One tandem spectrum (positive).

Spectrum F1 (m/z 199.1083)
122.948 | 1000
125.071 | 765 "C6H9N2O+ (C3H6O2 lost)"
108.069 | 602 "C6H8N2+•"
107.060 | 600 "C6H7N2+ (C3H8O3 lost)"
109.076 | 599 "C6H9N2+ (C3H6O3 lost)"
133.077 | 440 "C8H9N2+ (CH6O3 lost)"
108.079 | 349
137.071 | 228 "C7H9N2O+ (C2H6O2 lost)"
120.081 | 202 "C8H10N+ (CH5NO3 lost)"
127.088 | 193
100.074 | 176
100.039 | 164 "C4H6NO2+ (C5H9NO lost)"
135.092 | 147 "C8H11N2+ (CH2O2 + H2O lost)"
153.102 | 146 "C8H13N2O+ (CH2O2 lost)"
163.085 | 144
154.073 | 124 "C7H10N2O2+•"
144.066 | 124 "C6H10NO3+ (C3H5N lost)"
105.059 | 110
106.064 | 94 "C7H8N+ (C2H7NO3 lost)"
120.952 | 92
136.073 | 85
131.057 | 83
What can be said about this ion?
Best ion formula, uncertain: C9H15N2O3+. Retention time: 150 s.
Possible structures for C9H14N2O3 [M+H]+ (probability): 2-Methyl-3-(2',3',4'-trihydroxybutyl)pyrazine, Cc1nccnc1CC(O)C(O)CO: 12% | 3-(2,4-diaminophenoxy)propane-1,2-diol, Nc1ccc(OCC(O)CO)c(N)c1: 4% | other: 84%

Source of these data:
Study organism: Environmental
MS platform: Agilent 6545 LC/Q-TOF
Study design: Ex vivo communities derived from human microbiome samples were incubated with a range of drugs to study microbial drug metabolism. Runs cover drug incubations in several donor communities and in GAM medium with each drug.
Treatment: Betamethasone
Medium: GAM medium
Dataset: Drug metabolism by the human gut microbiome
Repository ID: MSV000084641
